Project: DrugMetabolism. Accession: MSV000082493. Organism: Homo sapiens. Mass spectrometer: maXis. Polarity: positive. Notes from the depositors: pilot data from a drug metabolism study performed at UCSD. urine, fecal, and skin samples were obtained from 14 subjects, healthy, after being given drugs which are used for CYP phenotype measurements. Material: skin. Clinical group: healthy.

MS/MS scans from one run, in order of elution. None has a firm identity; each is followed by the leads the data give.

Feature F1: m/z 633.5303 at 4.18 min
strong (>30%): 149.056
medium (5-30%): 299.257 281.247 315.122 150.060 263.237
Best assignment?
Best ion formula, uncertain: C36H73O8+. Much of the strong signal is not assigned to this ion.

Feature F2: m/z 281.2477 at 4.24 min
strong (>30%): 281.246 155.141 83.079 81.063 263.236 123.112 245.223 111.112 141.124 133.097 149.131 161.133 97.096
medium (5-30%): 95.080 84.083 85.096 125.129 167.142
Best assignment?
Neutral losses: H2O to 263.236. No confident formula. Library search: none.

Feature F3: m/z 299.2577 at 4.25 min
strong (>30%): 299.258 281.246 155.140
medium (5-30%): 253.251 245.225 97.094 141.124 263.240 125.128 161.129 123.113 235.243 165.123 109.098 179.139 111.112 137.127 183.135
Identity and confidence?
Ion formula C18H35O3+; adduct and structure open.

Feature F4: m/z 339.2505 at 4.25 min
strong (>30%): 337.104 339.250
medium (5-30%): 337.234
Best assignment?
Best ion formula, uncertain: C18H36NaO4+. Much of the strong signal is not assigned to this ion.

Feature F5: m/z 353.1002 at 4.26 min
strong (>30%): 233.077 [C11H14NaO4+] 353.100 [precursor]
medium (5-30%): 234.079
Best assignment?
Likely formula C18H18O6 ([M+Na]+, ion C18H18NaO6+). A better scan would help confirm this.
Candidates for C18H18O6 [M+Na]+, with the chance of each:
- O=C(OCCOCCOC(=O)c1ccccc1O)c1ccccc1 (in silico): 0.18
- other: 0.82

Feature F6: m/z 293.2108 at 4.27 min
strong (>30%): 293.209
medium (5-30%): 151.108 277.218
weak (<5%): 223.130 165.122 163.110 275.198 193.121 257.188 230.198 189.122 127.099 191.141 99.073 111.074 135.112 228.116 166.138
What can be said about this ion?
Best ion formula, uncertain: C18H29O3+.

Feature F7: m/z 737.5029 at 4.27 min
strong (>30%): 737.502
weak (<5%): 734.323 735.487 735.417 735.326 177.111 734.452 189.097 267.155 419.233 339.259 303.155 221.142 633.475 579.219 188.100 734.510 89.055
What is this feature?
Best ion formula, uncertain: C36H74NaO13+. Another ion of the same compound would help confirm this.

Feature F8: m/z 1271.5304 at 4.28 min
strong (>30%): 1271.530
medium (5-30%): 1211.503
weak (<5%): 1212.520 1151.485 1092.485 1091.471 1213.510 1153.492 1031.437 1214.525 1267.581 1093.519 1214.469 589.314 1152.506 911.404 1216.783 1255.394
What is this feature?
Neutral losses: C2H4O2 to 1211.503, C6H12O6 to 1091.471. No confident formula. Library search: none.
